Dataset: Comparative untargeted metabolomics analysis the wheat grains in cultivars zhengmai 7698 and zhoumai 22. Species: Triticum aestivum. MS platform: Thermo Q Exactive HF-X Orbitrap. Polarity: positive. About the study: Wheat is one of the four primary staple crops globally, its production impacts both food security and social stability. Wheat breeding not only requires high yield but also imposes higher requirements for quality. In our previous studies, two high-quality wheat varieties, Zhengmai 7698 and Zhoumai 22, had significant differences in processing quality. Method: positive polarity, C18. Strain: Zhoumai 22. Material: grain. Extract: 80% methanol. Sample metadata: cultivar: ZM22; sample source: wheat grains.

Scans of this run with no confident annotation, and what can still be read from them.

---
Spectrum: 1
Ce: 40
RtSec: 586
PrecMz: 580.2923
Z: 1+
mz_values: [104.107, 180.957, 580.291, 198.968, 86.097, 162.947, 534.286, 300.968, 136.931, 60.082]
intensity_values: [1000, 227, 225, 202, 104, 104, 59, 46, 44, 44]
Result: Small ions: 104.107 C5H14NO+, 86.097 C5H12N+. Often a marker: 104.107 (choline); isomers are possible.

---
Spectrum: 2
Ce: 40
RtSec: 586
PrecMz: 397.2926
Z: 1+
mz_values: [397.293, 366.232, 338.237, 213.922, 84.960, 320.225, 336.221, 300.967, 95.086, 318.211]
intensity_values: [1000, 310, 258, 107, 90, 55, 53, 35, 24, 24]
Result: Small ions: 95.086 C7H11+.

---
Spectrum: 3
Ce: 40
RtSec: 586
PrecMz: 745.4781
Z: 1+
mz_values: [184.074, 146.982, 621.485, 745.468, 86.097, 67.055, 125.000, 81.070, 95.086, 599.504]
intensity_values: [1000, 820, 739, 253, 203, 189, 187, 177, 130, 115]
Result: Small ions: 95.086 C7H11+, 86.097 C5H12N+, 81.070 C6H9+, 67.055 C5H7+.

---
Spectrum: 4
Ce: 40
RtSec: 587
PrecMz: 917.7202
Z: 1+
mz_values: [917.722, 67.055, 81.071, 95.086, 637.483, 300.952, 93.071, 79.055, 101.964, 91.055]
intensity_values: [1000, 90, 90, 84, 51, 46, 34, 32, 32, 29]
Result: Best ion formula, uncertain: C57H98NaO7+.
Peak assignments: m/z 917.722 precursor | m/z 95.086 C7H11+ | m/z 93.071 C7H9+ | m/z 91.055 C7H7+ | m/z 81.071 C6H9+ | m/z 79.055 C6H7+ | m/z 67.055 C5H7+

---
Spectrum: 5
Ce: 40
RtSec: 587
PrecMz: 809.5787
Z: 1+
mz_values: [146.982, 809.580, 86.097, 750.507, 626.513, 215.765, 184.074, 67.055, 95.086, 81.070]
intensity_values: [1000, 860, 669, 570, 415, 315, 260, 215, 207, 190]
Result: Precursor loses C3H9N to 750.507. Small ions: 95.086 C7H11+, 86.097 C5H12N+, 81.070 C6H9+, 67.055 C5H7+. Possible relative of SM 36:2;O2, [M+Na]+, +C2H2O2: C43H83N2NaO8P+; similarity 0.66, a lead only.

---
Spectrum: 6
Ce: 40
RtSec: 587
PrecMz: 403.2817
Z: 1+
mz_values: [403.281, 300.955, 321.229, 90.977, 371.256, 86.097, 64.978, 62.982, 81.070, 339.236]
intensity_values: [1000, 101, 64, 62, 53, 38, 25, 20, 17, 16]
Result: Precursor loses CH4O to 371.256. Small ions: 86.097 C5H12N+, 81.070 C6H9+. Often a marker: 86.097 (leucine or isoleucine immonium); isomers are possible.

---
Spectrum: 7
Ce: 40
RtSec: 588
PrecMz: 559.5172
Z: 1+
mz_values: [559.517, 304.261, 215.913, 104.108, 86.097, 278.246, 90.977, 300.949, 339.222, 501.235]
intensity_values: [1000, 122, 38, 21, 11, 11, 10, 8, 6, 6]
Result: Ion C34H68N2NaO2+, likely [M+Na]+ of C34H68N2O2; structure open.
Peak assignments: m/z 559.517 precursor | m/z 304.261 C18H35NNaO+ | m/z 278.246 C16H33NNaO+ | m/z 104.108 C5H14NO+ | m/z 86.097 C5H12N+
Chance of each structure for C34H68N2O2 [M+Na]+: N-[1-(hexadecanoylamino)ethyl]hexadecanamide, CCCCCCCCCCCCCCCC(=O)NC(C)NC(=O)CCCCCCCCCCCCCCC, p=0.48 | none of these, p=0.52

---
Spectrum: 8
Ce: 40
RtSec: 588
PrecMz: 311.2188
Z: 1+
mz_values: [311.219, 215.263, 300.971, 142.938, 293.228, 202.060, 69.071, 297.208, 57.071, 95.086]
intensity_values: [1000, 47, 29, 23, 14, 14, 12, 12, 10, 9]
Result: Small ions: 95.086 C7H11+, 69.071 C5H9+, 57.071 C4H9+.

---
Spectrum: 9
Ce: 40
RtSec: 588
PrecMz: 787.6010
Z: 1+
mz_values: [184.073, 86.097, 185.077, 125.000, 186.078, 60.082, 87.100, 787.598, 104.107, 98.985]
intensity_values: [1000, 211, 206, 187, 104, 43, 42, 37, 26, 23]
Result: Best ion formula, uncertain: C44H85NO8P+. What was isolated is the M+1 isotope of that ion.

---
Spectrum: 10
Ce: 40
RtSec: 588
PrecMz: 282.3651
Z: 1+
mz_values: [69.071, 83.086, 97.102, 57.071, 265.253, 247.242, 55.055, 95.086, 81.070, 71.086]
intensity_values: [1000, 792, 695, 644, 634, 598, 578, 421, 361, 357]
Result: Small ions: 81.070 C6H9+, 71.086 C5H11+, 69.071 C5H9+, 57.071 C4H9+, 55.055 C4H7+. The spectrum may be mixed.

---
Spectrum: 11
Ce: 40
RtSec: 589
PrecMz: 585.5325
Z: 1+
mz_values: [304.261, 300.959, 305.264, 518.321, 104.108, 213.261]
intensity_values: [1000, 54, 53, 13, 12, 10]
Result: Best ion formula, uncertain: C36H70N2NaO2+.
Peak assignments: m/z 304.261 C18H35NNaO+

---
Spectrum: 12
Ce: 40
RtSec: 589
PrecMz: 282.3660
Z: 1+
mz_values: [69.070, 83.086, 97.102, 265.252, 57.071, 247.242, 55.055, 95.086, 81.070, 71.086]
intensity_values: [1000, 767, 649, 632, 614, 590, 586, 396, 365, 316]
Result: Small ions: 81.070 C6H9+, 71.086 C5H11+, 69.070 C5H9+, 57.071 C4H9+, 55.055 C4H7+. The spectrum may be mixed.

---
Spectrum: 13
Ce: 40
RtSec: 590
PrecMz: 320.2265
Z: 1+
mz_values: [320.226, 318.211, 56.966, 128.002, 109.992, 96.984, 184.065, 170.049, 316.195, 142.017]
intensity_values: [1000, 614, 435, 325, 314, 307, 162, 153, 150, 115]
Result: Probably not a sample metabolite as such: calcium adduct ion, CaC18H34NO+. The spectrum may be mixed.

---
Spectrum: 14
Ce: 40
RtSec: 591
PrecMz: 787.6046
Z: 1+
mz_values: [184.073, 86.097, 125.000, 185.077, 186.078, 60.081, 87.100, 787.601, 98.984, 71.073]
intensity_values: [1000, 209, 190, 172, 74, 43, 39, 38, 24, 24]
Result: Best ion formula, uncertain: C44H85NO8P+. Class: Glycerophospholipids. What was isolated is the M+1 isotope of that ion.

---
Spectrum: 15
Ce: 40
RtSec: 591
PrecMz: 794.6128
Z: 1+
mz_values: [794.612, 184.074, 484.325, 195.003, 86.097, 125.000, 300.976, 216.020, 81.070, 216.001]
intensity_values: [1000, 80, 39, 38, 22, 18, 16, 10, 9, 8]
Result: Small ions: 86.097 C5H12N+, 81.070 C6H9+.

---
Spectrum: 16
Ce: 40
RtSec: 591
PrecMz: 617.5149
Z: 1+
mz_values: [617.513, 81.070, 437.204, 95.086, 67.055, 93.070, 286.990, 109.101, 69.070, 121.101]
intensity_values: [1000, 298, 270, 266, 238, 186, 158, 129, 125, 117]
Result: Best ion formula, uncertain: C39H69O5+.
Peak assignments: m/z 617.513 precursor | m/z 121.101 C9H13+ | m/z 109.101 C8H13+ | m/z 95.086 C7H11+ | m/z 93.070 C7H9+ | m/z 81.070 C6H9+ | m/z 69.070 C5H9+ | m/z 67.055 C5H7+

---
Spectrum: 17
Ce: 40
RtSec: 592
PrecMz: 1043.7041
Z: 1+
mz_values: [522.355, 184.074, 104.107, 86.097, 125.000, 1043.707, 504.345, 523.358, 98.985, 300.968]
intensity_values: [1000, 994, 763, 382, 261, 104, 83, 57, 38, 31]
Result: Ion formula C52H105N2O14P2+; adduct and structure open. Class: Glycerophospholipids.
Peak assignments: m/z 1043.707 precursor | m/z 504.345 C26H51NO6P+ | m/z 184.074 C5H15NO4P+ | m/z 125.000 C2H6O4P+ | m/z 104.107 C5H14NO+ | m/z 86.097 C5H12N+

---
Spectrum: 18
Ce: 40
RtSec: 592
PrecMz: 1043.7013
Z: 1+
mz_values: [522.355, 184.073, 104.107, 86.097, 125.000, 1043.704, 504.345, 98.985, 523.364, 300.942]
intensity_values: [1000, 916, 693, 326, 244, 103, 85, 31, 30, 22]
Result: Ion formula C52H105N2O14P2+; adduct and structure open. Class: Glycerophospholipids.
Peak assignments: m/z 1043.704 precursor | m/z 504.345 C26H51NO6P+ | m/z 184.073 C5H15NO4P+ | m/z 125.000 C2H6O4P+ | m/z 104.107 C5H14NO+ | m/z 86.097 C5H12N+

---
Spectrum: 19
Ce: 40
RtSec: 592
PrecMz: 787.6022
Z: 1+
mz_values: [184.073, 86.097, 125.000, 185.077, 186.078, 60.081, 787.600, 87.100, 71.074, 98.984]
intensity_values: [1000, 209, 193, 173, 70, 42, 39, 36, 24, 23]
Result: Best ion formula, uncertain: C44H85NO8P+. What was isolated is the M+1 isotope of that ion.

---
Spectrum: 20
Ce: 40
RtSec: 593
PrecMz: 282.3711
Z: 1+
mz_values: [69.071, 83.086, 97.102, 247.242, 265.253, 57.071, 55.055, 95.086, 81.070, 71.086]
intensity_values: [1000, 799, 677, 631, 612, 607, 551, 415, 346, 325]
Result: Small ions: 81.070 C6H9+, 71.086 C5H11+, 69.071 C5H9+, 57.071 C4H9+, 55.055 C4H7+.

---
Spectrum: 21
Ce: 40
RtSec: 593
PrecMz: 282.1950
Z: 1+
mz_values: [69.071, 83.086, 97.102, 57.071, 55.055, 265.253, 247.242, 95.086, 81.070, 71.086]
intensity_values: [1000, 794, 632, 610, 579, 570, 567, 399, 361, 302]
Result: Small ions: 97.102 C7H13+, 95.086 C7H11+, 83.086 C6H11+, 81.070 C6H9+, 71.086 C5H11+, 69.071 C5H9+, 57.071 C4H9+, 55.055 C4H7+. The spectrum may be mixed.

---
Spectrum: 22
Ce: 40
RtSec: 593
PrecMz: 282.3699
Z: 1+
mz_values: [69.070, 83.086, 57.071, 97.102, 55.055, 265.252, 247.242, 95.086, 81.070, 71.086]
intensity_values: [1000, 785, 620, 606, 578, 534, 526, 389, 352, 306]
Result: Small ions: 81.070 C6H9+, 71.086 C5H11+, 69.070 C5H9+, 57.071 C4H9+, 55.055 C4H7+. The spectrum may be mixed.

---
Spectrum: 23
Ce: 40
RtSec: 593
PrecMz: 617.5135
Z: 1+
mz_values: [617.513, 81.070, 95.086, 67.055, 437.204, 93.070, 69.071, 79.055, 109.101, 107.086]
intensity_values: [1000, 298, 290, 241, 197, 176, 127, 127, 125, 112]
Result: Best ion formula, uncertain: C39H69O5+.
Peak assignments: m/z 617.513 precursor | m/z 109.101 C8H13+ | m/z 107.086 C8H11+ | m/z 95.086 C7H11+ | m/z 93.070 C7H9+ | m/z 81.070 C6H9+ | m/z 79.055 C6H7+ | m/z 69.071 C5H9+ | m/z 67.055 C5H7+

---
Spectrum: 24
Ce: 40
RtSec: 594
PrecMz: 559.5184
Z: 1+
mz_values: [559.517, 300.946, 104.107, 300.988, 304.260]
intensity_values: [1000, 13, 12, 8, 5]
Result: Best ion formula, uncertain: C34H68N2NaO2+. A better scan would help confirm this.

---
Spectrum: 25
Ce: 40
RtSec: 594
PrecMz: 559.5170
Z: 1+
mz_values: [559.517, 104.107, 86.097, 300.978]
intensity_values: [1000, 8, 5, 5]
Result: Best ion formula, uncertain: C34H68N2NaO2+. A better scan would help confirm this.
Peak assignments: m/z 559.517 precursor | m/z 104.107 C5H14NO+ | m/z 86.097 C5H12N+
Chance of each structure for C34H68N2O2 [M+Na]+: N-[1-(hexadecanoylamino)ethyl]hexadecanamide, CCCCCCCCCCCCCCCC(=O)NC(C)NC(=O)CCCCCCCCCCCCCCC, p=0.31 | none of these, p=0.69

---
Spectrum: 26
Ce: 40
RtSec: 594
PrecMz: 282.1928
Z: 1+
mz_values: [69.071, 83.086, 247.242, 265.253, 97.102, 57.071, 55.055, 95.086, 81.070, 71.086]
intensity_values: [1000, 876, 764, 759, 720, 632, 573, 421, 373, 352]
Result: Small ions: 97.102 C7H13+, 95.086 C7H11+, 83.086 C6H11+, 81.070 C6H9+, 71.086 C5H11+, 69.071 C5H9+, 57.071 C4H9+, 55.055 C4H7+. The spectrum may be mixed.

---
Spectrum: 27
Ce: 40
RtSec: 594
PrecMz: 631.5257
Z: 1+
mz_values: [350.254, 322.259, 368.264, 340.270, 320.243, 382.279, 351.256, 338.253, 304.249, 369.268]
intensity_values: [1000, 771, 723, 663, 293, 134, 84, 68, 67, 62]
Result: Candidate ion formulas, none certain: C35H71N2O7+ 0.46.

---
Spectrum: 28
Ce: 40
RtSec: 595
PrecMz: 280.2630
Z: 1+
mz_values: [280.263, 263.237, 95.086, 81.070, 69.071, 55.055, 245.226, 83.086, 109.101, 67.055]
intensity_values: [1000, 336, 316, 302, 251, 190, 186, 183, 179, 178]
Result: A weak lead: FA 18:2 amide, C18H33NO, [M+H]+.
Peak assignments: m/z 280.263 precursor | m/z 263.237 C18H31O+ (loss of NH3) | m/z 245.226 C18H29+ (loss of H2O + NH3) | m/z 109.101 C8H13+ | m/z 95.086 C7H11+ | m/z 83.086 C6H11+ | m/z 81.070 C6H9+ | m/z 69.071 C5H9+ | m/z 67.055 C5H7+ | m/z 55.055 C4H7+

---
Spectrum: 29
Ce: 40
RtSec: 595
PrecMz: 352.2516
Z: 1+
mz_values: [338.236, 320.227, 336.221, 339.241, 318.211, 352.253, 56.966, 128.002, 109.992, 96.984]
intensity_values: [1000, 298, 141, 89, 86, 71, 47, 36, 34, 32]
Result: Precursor loses CH4O to 320.227. Candidate ion formulas, none certain: C17H38NO4S+ 0.51. Assuming C17H38NO4S+: assigned ions: 338.236 C16H36NO4S+, 336.221 C16H34NO4S+, 320.227 C16H34NO3S+, 318.211 C16H32NO3S+.

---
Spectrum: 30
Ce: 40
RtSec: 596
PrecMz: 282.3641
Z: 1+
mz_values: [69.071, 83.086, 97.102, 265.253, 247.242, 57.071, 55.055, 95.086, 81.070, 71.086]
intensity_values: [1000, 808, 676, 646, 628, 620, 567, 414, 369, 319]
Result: Small ions: 81.070 C6H9+, 71.086 C5H11+, 69.071 C5H9+, 57.071 C4H9+, 55.055 C4H7+. The spectrum may be mixed.

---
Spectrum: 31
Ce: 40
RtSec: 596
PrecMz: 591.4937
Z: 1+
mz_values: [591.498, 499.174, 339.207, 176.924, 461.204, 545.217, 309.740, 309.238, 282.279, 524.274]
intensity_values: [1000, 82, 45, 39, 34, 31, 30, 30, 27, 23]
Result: No annotation.

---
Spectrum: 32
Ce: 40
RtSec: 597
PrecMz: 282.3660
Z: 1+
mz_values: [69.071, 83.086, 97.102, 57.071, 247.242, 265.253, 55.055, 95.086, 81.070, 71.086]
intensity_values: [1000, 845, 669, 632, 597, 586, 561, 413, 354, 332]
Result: Small ions: 81.070 C6H9+, 71.086 C5H11+, 69.071 C5H9+, 57.071 C4H9+, 55.055 C4H7+. The spectrum may be mixed.

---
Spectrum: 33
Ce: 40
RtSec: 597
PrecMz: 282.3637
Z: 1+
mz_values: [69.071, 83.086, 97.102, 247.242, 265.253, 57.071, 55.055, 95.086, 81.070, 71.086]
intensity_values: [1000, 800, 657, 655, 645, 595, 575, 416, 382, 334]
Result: Small ions: 81.070 C6H9+, 71.086 C5H11+, 69.071 C5H9+, 57.071 C4H9+, 55.055 C4H7+. The spectrum may be mixed.

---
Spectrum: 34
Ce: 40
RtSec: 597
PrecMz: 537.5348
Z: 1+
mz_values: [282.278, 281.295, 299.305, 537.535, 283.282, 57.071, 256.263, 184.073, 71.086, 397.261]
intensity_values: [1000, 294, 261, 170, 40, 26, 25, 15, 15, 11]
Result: Ion formula C34H69N2O2+; adduct and structure open. A better scan would help confirm this.
